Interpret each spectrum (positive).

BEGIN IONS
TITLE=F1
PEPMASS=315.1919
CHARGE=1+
315.1914 100 C15H27N2O5+ precursor
157.0609 51 C6H9N2O3+ (C9H18O2 lost)
111.0555 45 C5H7N2O+
86.0965 15 C5H12N+
84.0809 12 C5H10N+
149.0599 11 C9H9O2+ (C6H18N2O3 lost)
155.1181 10 C8H15N2O+ (C7H12O4 lost)
116.0708 9 C5H10NO2+ (C10H17NO3 lost)
88.0758 8 C4H10NO+
70.0655 8 C4H8N+
143.1069 6 C8H15O2+ (C7H12N2O3 lost)
72.0811 5 C4H10N+
209.0815 5
269.1866 4 C14H25N2O3+ (CH2O2 lost)
194.0581 4
129.1026 4 C6H13N2O+ (C9H14O4 lost)
99.0441 4 C5H7O2+
84.0445 4 C4H6NO+
138.0918 4 C8H12NO+ (C7H15NO4 lost)
141.0916 4 C8H13O2+ (C7H14N2O3 lost)
85.0285 4 C4H5O2+
81.0702 4 C6H9+
173.1286 3 C8H17N2O2+ (C7H10O3 lost)
81.0336 3 C5H5O+
95.0492 3 C6H7O+
158.0639 3
71.0494 3 C4H7O+
197.0813 3 C10H13O4+ (C5H14N2O lost)
140.0710 3 C7H10NO2+ (C8H17NO3 lost)
175.1191 3
126.0917 3 C7H12NO+ (C8H15NO4 lost)
185.0813 3 C9H13O4+ (C6H14N2O lost)
71.0858 3 C5H11+
299.1029 2
167.0704 2 C9H11O3+ (C6H16N2O2 lost)
69.0702 2 C5H9+
END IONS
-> Tentative composition C15H27N2O5+. This spectrum alone may not be enough to confirm it. Estimated probability 0.71. RT 2.3 min.

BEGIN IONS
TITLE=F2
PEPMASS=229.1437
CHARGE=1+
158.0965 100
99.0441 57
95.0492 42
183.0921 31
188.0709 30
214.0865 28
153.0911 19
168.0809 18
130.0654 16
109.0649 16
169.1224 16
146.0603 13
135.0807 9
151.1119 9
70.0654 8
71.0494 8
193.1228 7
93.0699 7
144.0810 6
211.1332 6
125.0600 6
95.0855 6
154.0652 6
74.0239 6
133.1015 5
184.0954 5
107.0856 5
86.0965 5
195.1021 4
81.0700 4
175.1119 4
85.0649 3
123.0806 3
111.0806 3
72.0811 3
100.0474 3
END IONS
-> The ion is C12H21O4+. A better scan would help confirm this. Much of the strong signal is not assigned to this ion. RT 2.3 min.

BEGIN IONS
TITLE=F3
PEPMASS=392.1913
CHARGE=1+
185.0813 100 C9H13O4+
149.0235 38 C8H5O3+
153.0548 20 C8H9O3+
86.0965 14
129.1025 12
186.0848 8
84.0809 8
150.0588 8
355.1865 8
116.0708 6
120.0811 6
70.0655 6
72.0811 5
215.1389 5
71.0858 5 C5H11+
150.0267 5
197.1292 4
57.0704 3
230.1391 3
174.1494 3
104.0528 3
129.0661 3
170.0578 3
167.0341 3
81.0338 3
102.0552 3
307.1654 2
163.0395 2
276.1703 2
END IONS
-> Ion C17H30NO9+, likely [M+NH4]+ of C17H26O9; structure open. Estimated probability 0.80. RT 2.1 min.

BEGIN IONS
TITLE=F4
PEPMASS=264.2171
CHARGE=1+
72.0811 100 C4H10N+ (C9H20O4 lost)
120.0810 19 C8H10N+ (C5H20O4 lost)
166.0864 15
116.0708 12 C5H10NO2+ (C8H20O2 lost)
121.0844 6
55.0548 6 C4H7+
183.1383 5 C11H19O2+ (C2H11NO2 lost)
113.0235 5
86.0965 4
70.0654 4
117.0740 4
122.0717 3
73.0844 2
220.0972 2
END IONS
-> Tentative composition C13H30NO4+. Estimated probability 0.51. RT 2.1 min.

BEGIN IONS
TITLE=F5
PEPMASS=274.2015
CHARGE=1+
99.0441 100 C5H7O2+ (C9H21NO2 lost)
125.0964 81 C8H13O+ (C6H15NO3 lost)
274.2014 56 C14H28NO4+ precursor
107.0856 44 C8H11+ (C6H17NO4 lost)
181.0861 39
239.1276 37
143.1069 37 C8H15O2+ (C6H13NO2 lost)
59.0496 34 C3H7O+
241.1432 31
199.0970 31
95.0492 27 C6H7O+ (C8H21NO3 lost)
95.0856 22 C7H11+ (C7H17NO4 lost)
97.0649 22 C6H9O+ (C8H19NO3 lost)
160.0604 22 C6H10NO4+ (C8H18 lost)
71.0494 19 C4H7O+
221.1173 16
93.0699 16 C7H9+ (C7H19NO4 lost)
153.0911 16
109.0649 15 C7H9O+ (C7H19NO3 lost)
189.1281 15 C13H17O+ (CH11NO3 lost)
81.0701 15 C6H9+ (C8H19NO4 lost)
135.0808 14 C9H11O+ (C5H17NO3 lost)
141.0548 14 C7H9O3+ (C7H19NO lost)
221.0812 14
109.1013 14 C8H13+ (C6H15NO4 lost)
137.0965 14 C9H13O+ (C5H15NO3 lost)
179.1068 13 C11H15O2+ (C3H13NO2 lost)
193.1228 12 C12H17O2+ (C2H11NO2 lost)
165.0911 12
123.0807 12 C8H11O+ (C6H17NO3 lost)
139.1122 12 C9H15O+ (C5H13NO3 lost)
83.0493 11 C5H7O+ (C9H21NO3 lost)
101.0598 11 C5H9O2+ (C9H19NO2 lost)
119.0857 11 C9H11+ (C5H17NO4 lost)
161.0960 11 C11H13O+ (C3H15NO3 lost)
211.1331 11 C12H19O3+ (C2H9NO lost)
END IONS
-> Tentative composition C14H28NO4+. Estimated probability 0.89. RT 2.7 min.

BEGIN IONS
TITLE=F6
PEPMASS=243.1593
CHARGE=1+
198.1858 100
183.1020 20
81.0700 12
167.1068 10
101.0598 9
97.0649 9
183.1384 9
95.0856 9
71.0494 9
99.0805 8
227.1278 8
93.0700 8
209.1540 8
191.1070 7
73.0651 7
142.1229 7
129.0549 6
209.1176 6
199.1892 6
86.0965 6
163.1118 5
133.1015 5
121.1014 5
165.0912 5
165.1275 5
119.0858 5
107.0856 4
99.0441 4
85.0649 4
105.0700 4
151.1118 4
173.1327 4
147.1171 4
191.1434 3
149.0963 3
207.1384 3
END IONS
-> Ion C13H23O4+, likely [M+H]+ of C13H22O4; structure open. Much of the strong signal is not assigned to this ion. RT 3.0 min.

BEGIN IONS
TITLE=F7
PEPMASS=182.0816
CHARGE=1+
164.0706 100 C9H10NO2+ (H2O lost)
136.0761 81 C8H10NO+ (CH2O2 lost)
113.9639 54
141.9588 14
95.0855 11 C7H11+ (C2HNO3 lost)
165.0741 10
123.1170 10
131.9745 10
119.0858 7
137.0794 7
159.9692 7
72.9374 6
137.0964 5
93.0699 4
121.1014 4
141.1277 4
123.0806 3
91.0542 3
125.0964 3
71.0494 3
81.0700 3
85.0649 3
97.9688 3
89.0597 3
165.0910 3
125.0600 3
90.9477 3
109.1013 2
97.0648 2
67.0546 2
END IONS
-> Ion C9H12NO3+, likely [M+H]+ of C9H11NO3; structure open. Estimated probability 0.89. RT 2.9 min.

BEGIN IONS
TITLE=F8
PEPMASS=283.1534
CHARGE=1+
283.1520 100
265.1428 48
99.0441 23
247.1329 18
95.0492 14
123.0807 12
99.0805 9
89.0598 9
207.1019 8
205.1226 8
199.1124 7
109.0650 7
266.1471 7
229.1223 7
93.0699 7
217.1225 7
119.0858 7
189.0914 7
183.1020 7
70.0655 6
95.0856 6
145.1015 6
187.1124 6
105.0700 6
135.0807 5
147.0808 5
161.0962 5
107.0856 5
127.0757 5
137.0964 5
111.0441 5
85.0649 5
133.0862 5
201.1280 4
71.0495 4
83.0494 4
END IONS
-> Losses from the precursor: H2O to 265.1428, 2 H2O to 247.1329, 3 H2O to 229.1223, C6H10O4 to 137.0964. Fragments with one fitting formula: 145.1015 C11H13+, 137.0964 C9H13O+, 135.0807 C9H11O+, 133.0862 C6H13O3+, 127.0757 C7H11O2+, 123.0807 C8H11O+, 119.0858 C9H11+, 111.0441 C6H7O2+, 109.0650 C7H9O+, 107.0856 C8H11+, 105.0700 C8H9+, 99.0805 C6H11O+, 99.0441 C5H7O2+, 95.0856 C7H11+, 95.0492 C6H7O+, 93.0699 C7H9+, 89.0598 C4H9O2+, 85.0649 C5H9O+, 83.0494 C5H7O+, 71.0495 C4H7O+, 70.0655 C4H8N+. Formula: undetermined. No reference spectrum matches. RT 2.5 min.

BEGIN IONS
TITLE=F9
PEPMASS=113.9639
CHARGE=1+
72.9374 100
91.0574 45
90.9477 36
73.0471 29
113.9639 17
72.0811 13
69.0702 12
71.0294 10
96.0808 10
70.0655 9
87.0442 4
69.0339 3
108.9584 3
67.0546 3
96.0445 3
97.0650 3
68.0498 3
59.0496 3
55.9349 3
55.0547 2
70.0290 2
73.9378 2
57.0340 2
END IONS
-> Probably not a sample metabolite as such: iron adduct ion, FeC2H4NO+. Estimated probability 0.97. RT 2.4 min.

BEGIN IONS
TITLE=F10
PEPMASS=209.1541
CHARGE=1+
149.0599 100
95.0492 94 C6H7O+ (C7H14O lost)
177.0549 84
55.0184 82 C3H3O+ (C10H18O lost)
121.1014 60 C9H13+ (C4H8O2 lost)
179.0705 59
119.0858 55 C9H11+ (C4H10O2 lost)
133.1015 50 C10H13+ (C3H8O2 lost)
121.0650 46 C8H9O+ (C5H12O lost)
191.0706 45
163.1117 44 C11H15O+ (C2H6O lost)
93.0700 42 C7H9+ (C6H12O2 lost)
67.0546 39 C5H7+ (C8H14O2 lost)
151.1119 37 C10H15O+ (C3H6O lost)
105.0700 36 C8H9+ (C5H12O2 lost)
123.0806 36 C8H11O+ (C5H10O lost)
145.0287 33
152.0707 33
107.0857 31 C8H11+ (C5H10O2 lost)
125.0600 27 C7H9O2+ (C6H12 lost)
99.0441 27 C5H7O2+ (C8H14 lost)
71.0494 25 C4H7O+ (C9H14O lost)
149.0963 24 C10H13O+ (C3H8O lost)
131.0859 24 C10H11+ (C3H10O2 lost)
145.1015 23 C11H13+ (C2H8O2 lost)
193.0864 22
103.0543 22 C8H7+ (C5H14O2 lost)
135.1171 22 C10H15+ (C3H6O2 lost)
173.1328 20 C13H17+ (2 H2O lost)
109.1014 19 C8H13+ (C5H8O2 lost)
153.0912 19 C9H13O2+ (C4H8 lost)
105.0336 19 C7H5O+ (C6H16O lost)
135.0807 19 C9H11O+ (C4H10O lost)
131.0495 18
95.0856 17 C7H11+ (C6H10O2 lost)
181.0862 17
END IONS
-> The ion is C13H21O2+. Estimated probability 1.00. RT 3.0 min.

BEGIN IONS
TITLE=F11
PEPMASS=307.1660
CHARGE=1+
164.0706 100 C9H10NO2+ (C7H13NO2 lost)
126.0916 45 C7H12NO+ (C9H11NO3 lost)
261.1022 45
291.1704 39
182.0816 32 C9H12NO3+ (C7H11NO lost)
100.0757 28 C5H10NO+
123.0443 26 C7H7O2+ (C9H16N2O2 lost)
136.0761 19 C8H10NO+ (C8H13NO3 lost)
166.0864 15 C9H12NO2+ (C7H11NO2 lost)
83.0856 14 C6H11+
138.0917 13 C8H12NO+ (C8H11NO3 lost)
191.0705 11 C11H11O3+ (C5H12N2O lost)
165.0740 11
262.1056 10
59.0496 9 C3H7O+
109.0650 8 C7H9O+ (C9H14N2O3 lost)
99.0442 7 C5H7O2+
152.0708 6 C8H10NO2+ (C8H13NO2 lost)
55.0547 6 C4H7+
81.0700 6 C6H9+
95.0491 5 C6H7O+
107.0856 5 C8H11+
291.1942 5
137.0601 5 C8H9O2+ (C8H14N2O2 lost)
121.1014 5 C9H13+ (C7H10N2O4 lost)
95.0855 4 C7H11+
123.0806 4 C8H11O+ (C8H12N2O3 lost)
146.0602 4 C9H8NO+ (C7H15NO3 lost)
188.0710 4 C11H10NO2+ (C5H13NO2 lost)
125.0964 4
93.0699 4
99.0805 4
135.0808 4
97.0649 4
149.0963 4
131.0859 4
END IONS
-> Tentative composition C16H23N2O4+. Estimated probability 0.51. RT 2.9 min.

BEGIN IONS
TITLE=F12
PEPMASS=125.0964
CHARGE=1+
84.9598 100
55.0547 71 C4H7+ (C4H6O lost)
125.0964 53 C8H13O+ precursor
81.0700 33 C6H9+ (C2H4O lost)
108.0445 31
79.0544 30 C6H7+ (C2H6O lost)
97.1013 25 C7H13+ (CO lost)
83.0493 24 C5H7O+ (C3H6 lost)
107.0856 24 C8H11+ (H2O lost)
69.0702 17 C5H9+ (C3H4O lost)
67.0546 14 C5H7+ (C3H6O lost)
55.0184 12 C3H3O+ (C5H10 lost)
83.0856 10 C6H11+ (C2H2O lost)
102.9703 9
69.0338 8 C4H5O+ (C4H8 lost)
84.0445 7
109.0286 6
109.1014 5
80.0496 5
56.9652 5
81.0336 5 C5H5O+ (C3H8 lost)
109.0649 4 C7H9O+ (CH4 lost)
56.0580 4
57.0340 3
71.0494 3
97.0648 3
108.0890 3
91.0542 3
53.0391 3
82.0734 3
98.0601 2
105.0700 2
END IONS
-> Ion C8H13O+, likely [M+H]+ of C8H12O; structure open. Estimated probability 0.74. RT 2.7 min.

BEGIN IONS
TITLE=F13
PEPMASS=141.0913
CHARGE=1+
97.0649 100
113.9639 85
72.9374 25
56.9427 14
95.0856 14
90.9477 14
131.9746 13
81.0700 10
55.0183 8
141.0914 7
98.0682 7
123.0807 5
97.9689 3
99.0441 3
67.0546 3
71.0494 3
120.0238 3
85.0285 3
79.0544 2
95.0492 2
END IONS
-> The ion is C8H13O2+. Much of the strong signal is not assigned to this ion. RT 2.2 min.

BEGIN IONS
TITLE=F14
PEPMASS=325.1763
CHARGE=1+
164.0706 100 C9H10NO2+ (C7H15NO3 lost)
182.0816 58 C9H12NO3+ (C7H13NO2 lost)
136.0761 13 C8H10NO+ (C8H15NO4 lost)
165.0740 10
183.0849 7
126.0916 5 C7H12NO+ (C9H13NO4 lost)
83.0857 3
END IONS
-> Tentative composition C16H25N2O5+. Another ion of the same compound would help confirm this. Estimated probability 0.65. RT 2.9 min.

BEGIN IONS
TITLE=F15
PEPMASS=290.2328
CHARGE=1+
127.0756 100 C7H11O2+ (C8H21NO2 lost)
209.1539 93 C13H21O2+ (C2H11NO2 lost)
99.0441 46 C5H7O2+ (C10H25NO2 lost)
153.0912 45 C9H13O2+ (C6H19NO2 lost)
237.1123 44
255.1229 38
169.0860 38
195.1020 31
133.1016 30 C10H13+ (C5H19NO4 lost)
191.1433 30 C13H19O+ (C2H13NO3 lost)
151.1119 30 C10H15O+ (C5H17NO3 lost)
83.0493 28 C5H7O+
111.0806 26 C7H11O+ (C8H21NO3 lost)
128.0709 25
81.0700 24 C6H9+
227.1642 23 C13H23O3+ (C2H9NO lost)
93.0699 22 C7H9+ (C8H23NO4 lost)
72.0811 22
109.0650 22 C7H9O+ (C8H23NO3 lost)
118.0864 22
175.0800 21
174.0766 21
173.1327 21 C13H17+ (C2H15NO4 lost)
99.0804 20 C6H11O+ (C9H21NO3 lost)
123.0807 19 C8H11O+ (C7H21NO3 lost)
109.1013 18 C8H13+ (C7H19NO4 lost)
125.0963 18 C8H13O+ (C7H19NO3 lost)
71.0494 18 C4H7O+
107.0856 18 C8H11+ (C7H21NO4 lost)
104.0529 17
101.0598 16 C5H9O2+ (C10H23NO2 lost)
97.0649 16 C6H9O+ (C9H23NO3 lost)
85.0649 15 C5H9O+
210.1574 15
141.0912 15 C8H13O2+ (C7H19NO2 lost)
167.1066 15
END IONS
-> Tentative composition C15H32NO4+. Estimated probability 0.74. RT 2.5 min.

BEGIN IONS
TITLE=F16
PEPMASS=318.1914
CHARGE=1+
74.0967 100
265.1435 81 C15H21O4+ (2 H2O + NH3 lost)
89.0598 75 C4H9O2+
73.0287 33 C3H5O2+
99.0441 30 C5H7O2+
133.0862 27 C6H13O3+ (C9H15NO3 lost)
283.1540 26 C15H23O5+ (H2O + NH3 lost)
101.0598 22 C5H9O2+
183.1020 20 C10H15O3+ (C5H13NO3 lost)
247.1330 18 C15H19O3+ (H9NO3 lost)
219.1381 18 C14H19O2+ (CH9NO4 lost)
93.0699 15 C7H9+
80.0546 14
115.0756 14 C6H11O2+
123.0807 13 C8H11O+ (C7H17NO5 lost)
266.1473 13
109.0649 13 C7H9O+
102.0676 13
85.0649 12 C5H9O+
179.1068 12
71.0494 12 C4H7O+
137.0965 11 C9H13O+ (C6H15NO5 lost)
121.1014 11 C9H13+ (C6H15NO6 lost)
239.1642 11 C14H23O3+ (CH5NO3 lost)
237.1487 10 C14H21O3+ (CH7NO3 lost)
107.0856 10 C8H11+
84.0809 10
95.0856 10 C7H11+
58.0418 9
125.0965 9 C8H13O+ (C7H15NO5 lost)
181.0860 9
81.0700 9 C6H9+
83.0492 8 C5H7O+
205.1226 8 C13H17O2+ (C2H11NO4 lost)
141.0914 8 C8H13O2+ (C7H15NO4 lost)
86.0965 8
END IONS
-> Tentative composition C15H28NO6+. Estimated probability 0.56. RT 2.8 min.

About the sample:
Organism or sample type: Homo sapiens
Acquired on: Q Exactive
Study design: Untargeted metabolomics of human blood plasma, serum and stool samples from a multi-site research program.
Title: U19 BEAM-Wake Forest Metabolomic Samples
